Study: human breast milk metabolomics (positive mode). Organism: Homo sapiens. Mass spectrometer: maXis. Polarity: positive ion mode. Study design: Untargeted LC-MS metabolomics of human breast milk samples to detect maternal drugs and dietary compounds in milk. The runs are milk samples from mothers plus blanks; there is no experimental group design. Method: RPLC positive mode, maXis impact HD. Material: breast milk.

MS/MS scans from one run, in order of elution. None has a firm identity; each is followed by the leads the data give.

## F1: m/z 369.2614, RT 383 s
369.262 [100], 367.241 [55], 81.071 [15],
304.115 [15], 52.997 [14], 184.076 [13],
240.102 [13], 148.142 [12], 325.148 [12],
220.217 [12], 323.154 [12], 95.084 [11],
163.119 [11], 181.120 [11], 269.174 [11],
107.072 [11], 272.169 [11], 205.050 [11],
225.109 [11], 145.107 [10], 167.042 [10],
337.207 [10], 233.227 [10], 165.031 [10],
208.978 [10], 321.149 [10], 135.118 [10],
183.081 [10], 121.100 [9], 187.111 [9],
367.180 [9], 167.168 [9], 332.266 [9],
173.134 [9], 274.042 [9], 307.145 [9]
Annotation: Low-mass fragments fit 135.118 C10H15+, 81.071 C6H9+.

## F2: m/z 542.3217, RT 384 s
184.074 [100], 483.248 [63] C23H41NaO7P+ (loss of C3H9N), 104.107 [36] C5H14NO+,
146.982 [20] C2H5NaO4P+, 484.251 [16], 542.318 [10] precursor,
86.097 [9] C5H12N+, 125.001 [9], 185.078 [8],
337.273 [7], 526.329 [6], 258.109 [4],
166.061 [4], 338.278 [3], 98.982 [3],
483.313 [3], 527.334 [3], 339.194 [2],
105.111 [2], 485.255 [2], 240.094 [2],
484.329 [2], 236.044 [2], 95.086 [2],
98.106 [2], 502.325 [2], 161.133 [2],
280.159 [2], 135.115 [2], 203.103 [2],
131.086 [2], 221.148 [2], 107.087 [2],
125.029 [2], 320.291 [2], 105.131 [2]
Annotation: Tentative composition C26H50NNaO7P+. Likely class: Glycerophospholipids. (p = 0.87)

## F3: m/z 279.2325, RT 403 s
95.086 [100] C7H11+, 109.102 [38] C8H13+, 81.070 [37] C6H9+,
105.070 [37] C8H9+, 131.085 [27] C10H11+, 93.071 [26] C7H9+,
121.102 [19] C9H13+, 117.072 [17], 119.085 [17] C9H11+,
96.087 [16], 107.087 [15] C8H11+, 159.119 [14],
91.055 [13] C7H7+, 79.054 [12] C6H7+, 136.934 [11],
145.102 [11] C11H13+, 123.116 [10] C9H15+, 190.961 [9],
161.133 [8] C12H17+, 173.131 [8], 137.131 [7],
149.132 [7] C11H17+, 147.120 [7], 201.042 [7],
135.120 [7], 128.079 [7], 128.032 [6],
150.101 [6], 172.951 [6], 94.958 [6],
97.102 [6] C7H13+, 109.065 [6] C7H9O+, 243.209 [6] C18H27+ (loss of 2 H2O),
163.147 [5], 185.136 [5], 273.134 [5]
Annotation: Likely the lipid FA 18:3 (C18H30O2, [M+H]+). (p = 0.79)

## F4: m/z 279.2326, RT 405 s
95.086 [100] C7H11+, 81.070 [48] C6H9+, 93.070 [45] C7H9+,
107.086 [39] C8H11+, 109.101 [37] C8H13+, 131.086 [30] C10H11+,
121.101 [25] C9H13+, 145.101 [21] C11H13+, 135.118 [19] C10H15+,
119.086 [18] C9H11+, 173.133 [18], 149.133 [17] C11H17+,
159.115 [16], 123.118 [16] C9H15+, 91.054 [15] C7H7+,
117.069 [14] C9H9+, 149.097 [12] C10H13O+, 79.055 [10] C6H7+,
105.069 [10] C8H9+, 135.081 [8] C9H11O+, 96.090 [8],
133.102 [8] C10H13+, 137.131 [8], 139.112 [7] C9H15O+,
147.117 [7] C11H15+, 150.133 [7], 94.072 [6],
107.111 [6], 195.136 [6], 129.071 [6] C10H9+,
191.145 [5] C13H19O+ (loss of C5H12O), 85.067 [5] C5H9O+, 87.043 [5] C4H7O2+,
119.026 [5], 78.897 [5], 165.060 [5]
Annotation: Likely the lipid FA 18:3 (C18H30O2, [M+H]+). (p = 0.79)

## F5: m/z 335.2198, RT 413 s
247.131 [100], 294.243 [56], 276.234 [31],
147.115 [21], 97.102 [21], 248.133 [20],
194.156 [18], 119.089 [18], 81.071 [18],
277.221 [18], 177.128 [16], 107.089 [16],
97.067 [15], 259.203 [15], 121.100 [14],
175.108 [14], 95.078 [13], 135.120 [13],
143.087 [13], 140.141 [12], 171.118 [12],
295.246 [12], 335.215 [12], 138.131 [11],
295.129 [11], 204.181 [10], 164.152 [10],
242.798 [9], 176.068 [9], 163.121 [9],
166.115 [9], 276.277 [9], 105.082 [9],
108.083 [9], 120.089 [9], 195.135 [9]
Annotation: Tentative composition C18H32NaO4+. This scan alone may not settle the call. Some main peaks are unassigned, so the spectrum may be mixed.

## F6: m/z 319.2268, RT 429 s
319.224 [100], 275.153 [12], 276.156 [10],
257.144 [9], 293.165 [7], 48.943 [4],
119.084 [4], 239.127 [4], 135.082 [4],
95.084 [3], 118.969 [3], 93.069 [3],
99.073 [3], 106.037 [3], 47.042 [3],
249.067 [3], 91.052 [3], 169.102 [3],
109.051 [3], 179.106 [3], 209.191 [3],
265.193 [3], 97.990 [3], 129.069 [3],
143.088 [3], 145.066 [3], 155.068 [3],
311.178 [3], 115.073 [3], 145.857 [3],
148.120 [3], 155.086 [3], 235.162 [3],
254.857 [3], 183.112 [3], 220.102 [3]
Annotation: Tentative composition C20H31O3+.

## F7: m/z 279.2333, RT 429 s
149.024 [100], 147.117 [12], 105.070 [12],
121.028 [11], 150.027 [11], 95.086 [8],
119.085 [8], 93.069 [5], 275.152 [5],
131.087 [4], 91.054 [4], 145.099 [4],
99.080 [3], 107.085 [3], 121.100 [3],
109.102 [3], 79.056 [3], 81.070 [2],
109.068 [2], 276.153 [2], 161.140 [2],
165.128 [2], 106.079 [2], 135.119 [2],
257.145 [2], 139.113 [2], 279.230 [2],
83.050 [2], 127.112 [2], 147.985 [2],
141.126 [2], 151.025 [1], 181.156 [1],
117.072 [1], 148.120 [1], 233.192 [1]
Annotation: Tentative composition C18H31O2+. This scan alone may not settle the call. Some main peaks are unassigned, so the spectrum may be mixed.

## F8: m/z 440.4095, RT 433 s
340.321 [100] C21H42NO2+, 283.264 [49] C18H35O2+, 440.410 [37] precursor,
102.090 [21] C5H12NO+, 300.292 [20] C18H38NO2+, 284.264 [17],
341.326 [17], 257.144 [7], 103.096 [6],
128.107 [6] C7H14NO+, 275.155 [5], 384.356 [5],
84.081 [5] C5H10N+, 342.325 [5], 123.118 [5] C9H15+,
282.279 [4] C18H36NO+, 366.337 [4], 81.071 [4],
434.415 [3], 229.069 [3], 138.148 [3],
142.960 [3], 162.057 [3], 236.038 [3],
215.021 [3], 228.079 [3], 184.167 [3],
291.008 [3], 301.690 [3], 321.220 [3],
142.977 [3], 280.050 [3], 83.083 [3],
200.021 [3], 221.772 [3], 239.136 [3]
Annotation: Likely formula C27H53NO3 ([M+H]+, ion C27H54NO3+). (p = 0.89).
Chance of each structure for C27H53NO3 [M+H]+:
20% CCCCCCCCCCCCCCCC(=O)OCCN1C(C)(C)CC(O)CC1(C)C (in silico)
80% other

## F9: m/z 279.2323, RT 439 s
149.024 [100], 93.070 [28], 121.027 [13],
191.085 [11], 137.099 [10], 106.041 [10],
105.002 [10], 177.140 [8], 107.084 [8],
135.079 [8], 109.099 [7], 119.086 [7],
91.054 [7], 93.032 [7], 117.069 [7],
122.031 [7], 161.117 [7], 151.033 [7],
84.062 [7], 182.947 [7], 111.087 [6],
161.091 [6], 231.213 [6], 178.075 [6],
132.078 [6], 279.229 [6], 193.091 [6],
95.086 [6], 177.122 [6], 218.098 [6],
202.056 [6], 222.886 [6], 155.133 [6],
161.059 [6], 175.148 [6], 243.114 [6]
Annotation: Tentative composition C18H31O2+. Some main peaks are unassigned, so the spectrum may be mixed.

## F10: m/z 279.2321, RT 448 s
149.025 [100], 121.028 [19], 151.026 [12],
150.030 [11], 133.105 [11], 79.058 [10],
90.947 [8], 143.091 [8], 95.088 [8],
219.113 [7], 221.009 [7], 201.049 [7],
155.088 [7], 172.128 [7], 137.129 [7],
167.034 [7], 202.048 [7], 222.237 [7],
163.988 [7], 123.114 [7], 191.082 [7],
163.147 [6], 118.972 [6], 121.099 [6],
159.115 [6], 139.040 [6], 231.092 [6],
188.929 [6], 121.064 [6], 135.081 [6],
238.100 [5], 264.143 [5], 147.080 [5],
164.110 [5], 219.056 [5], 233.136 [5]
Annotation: Ion formula C18H31O2+; adduct and structure open. This scan alone may not settle the call. Some main peaks are unassigned, so the spectrum may be mixed.

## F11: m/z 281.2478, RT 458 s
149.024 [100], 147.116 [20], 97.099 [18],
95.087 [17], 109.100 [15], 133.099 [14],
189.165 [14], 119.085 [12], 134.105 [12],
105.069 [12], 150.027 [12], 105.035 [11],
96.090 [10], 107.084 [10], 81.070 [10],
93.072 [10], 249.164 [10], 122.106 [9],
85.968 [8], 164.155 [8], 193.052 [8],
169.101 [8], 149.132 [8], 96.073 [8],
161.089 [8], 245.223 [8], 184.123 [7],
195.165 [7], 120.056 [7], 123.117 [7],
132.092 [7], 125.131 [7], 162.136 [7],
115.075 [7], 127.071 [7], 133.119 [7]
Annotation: Tentative composition C18H33O2+. Some main peaks are unassigned, so the spectrum may be mixed.

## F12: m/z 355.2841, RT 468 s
95.085 [100] C7H11+, 263.237 [91] C18H31O+ (loss of C3H8O3), 355.283 [67] precursor,
133.101 [39] C10H13+, 109.103 [36], 161.132 [32] C12H17+,
245.229 [31] C18H29+, 119.086 [30] C9H11+, 123.117 [30] C9H15+,
163.147 [26], 93.070 [24] C7H9+, 105.072 [24],
111.080 [24] C7H11O+, 175.152 [23], 121.100 [23] C9H13+,
135.117 [23] C10H15+, 107.084 [21], 149.132 [21] C11H17+,
125.096 [18] C8H13O+, 147.112 [17], 189.162 [17],
138.993 [16], 147.082 [14] C10H11O+, 97.059 [14],
81.050 [13], 114.092 [13], 85.103 [12] C6H13+,
99.081 [12] C6H11O+, 139.112 [12] C9H15O+, 243.213 [12] C18H27+,
81.073 [12], 112.968 [12], 217.192 [11],
155.143 [11] C10H19O+, 325.202 [11], 168.143 [11]
Annotation: Likely formula C21H38O4 ([M+H]+, ion C21H39O4+). Likely class: Fatty Acyls. (p = 0.89)

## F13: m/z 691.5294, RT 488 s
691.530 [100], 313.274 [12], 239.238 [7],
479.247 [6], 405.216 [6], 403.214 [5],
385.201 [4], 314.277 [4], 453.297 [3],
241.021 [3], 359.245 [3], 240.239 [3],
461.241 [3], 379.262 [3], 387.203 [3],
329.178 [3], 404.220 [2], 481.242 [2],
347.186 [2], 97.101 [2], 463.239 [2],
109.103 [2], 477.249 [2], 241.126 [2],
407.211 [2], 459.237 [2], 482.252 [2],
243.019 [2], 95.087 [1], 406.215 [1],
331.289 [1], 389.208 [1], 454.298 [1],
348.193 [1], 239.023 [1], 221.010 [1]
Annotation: Tentative composition C38H76O8P+.

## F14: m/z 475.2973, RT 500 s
307.110 [100] C16H20O4P+, 251.046 [96] C12H12O4P+, 363.172 [83] C20H28O4P+,
308.109 [28], 364.177 [16], 419.239 [10] C24H36O4P+ (loss of C4H8),
252.051 [9], 147.117 [5] C11H15+, 441.324 [5],
87.046 [5], 169.065 [5], 185.992 [5],
473.281 [5], 247.191 [4], 343.217 [4],
135.118 [4] C10H15+, 208.944 [4], 360.159 [4],
161.129 [4], 194.150 [4], 363.242 [4],
269.056 [4], 361.310 [4], 431.308 [4],
97.065 [4], 208.037 [4], 143.065 [4],
370.857 [4], 305.239 [4], 209.893 [4],
365.053 [4], 379.206 [4], 340.277 [4],
123.889 [4], 254.175 [4], 278.244 [4]
Annotation: Likely formula C28H43O4P ([M+H]+, ion C28H44O4P+). Likely class: Organic phosphoric acids and derivatives. (p = 0.87).
Chance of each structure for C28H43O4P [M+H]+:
30% bis(2,4-ditert-butylphenyl) hydrogen phosphate, CC(C)(C)c1ccc(OP(=O)(O)Oc2ccc(C(C)(C)C)cc2C(C)(C)C)c(C(C)(C)C)c1
7% bis(2,6-ditert-butylphenyl) hydrogen phosphate, CC(C)(C)c1cccc(C(C)(C)C)c1OP(=O)(O)Oc1c(C(C)(C)C)cccc1C(C)(C)C
4% CC(C)(C)CC(C)(C)c1ccc(OP(=O)(O)Oc2ccc(C(C)(C)CC(C)(C)C)cc2)cc1
3% bis(3,5-ditert-butylphenyl) hydrogen phosphate, CC(C)(C)c1cc(OP(=O)(O)Oc2cc(C(C)(C)C)cc(C(C)(C)C)c2)cc(C(C)(C)C)c1
56% other

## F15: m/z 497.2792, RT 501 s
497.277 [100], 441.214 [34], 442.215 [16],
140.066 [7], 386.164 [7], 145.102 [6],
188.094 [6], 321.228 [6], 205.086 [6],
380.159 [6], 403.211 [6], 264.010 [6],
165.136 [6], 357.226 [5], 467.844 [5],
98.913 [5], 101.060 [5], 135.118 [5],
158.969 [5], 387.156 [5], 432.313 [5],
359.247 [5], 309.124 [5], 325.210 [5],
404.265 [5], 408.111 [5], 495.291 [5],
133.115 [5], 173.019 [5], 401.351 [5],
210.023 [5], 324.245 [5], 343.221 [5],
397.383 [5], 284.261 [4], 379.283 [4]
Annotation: Ion formula C28H43NaO4P+; adduct and structure open. This ion alone may not settle the call.

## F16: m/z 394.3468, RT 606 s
394.347 [100] precursor, 134.096 [26] C9H12N+, 323.257 [6],
322.251 [5] C23H32N+ (loss of C5H12), 158.963 [2], 283.228 [2],
135.098 [2], 313.200 [2], 226.951 [2],
184.884 [2], 106.068 [2], 134.071 [2],
324.258 [2], 94.066 [2] C6H8N+, 392.355 [2],
149.024 [2], 90.978 [1], 89.990 [1],
197.253 [1], 252.170 [1], 342.746 [1],
121.099 [1], 335.196 [1], 208.143 [1],
123.122 [1], 186.109 [1], 282.221 [1] C20H28N+,
242.129 [1], 114.090 [1], 184.979 [1],
307.274 [1], 107.966 [1], 136.107 [1],
389.679 [1], 119.069 [1], 227.960 [1]
Annotation: [M+H]+ of C28H43N; best candidate, uncertain: DODPA, CC(C)(C)CC(C)(C)c1ccc(Nc2ccc(C(C)(C)CC(C)(C)C)cc2)cc1. Likely class: Benzene and substituted derivatives. (p = 0.53).
Chance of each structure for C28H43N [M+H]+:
53% DODPA, CC(C)(C)CC(C)(C)c1ccc(Nc2ccc(C(C)(C)CC(C)(C)C)cc2)cc1
7% CCC(C)CC(C)(C)c1ccc(Nc2ccc(C(C)(C)CC(C)(C)C)cc2)cc1
40% other
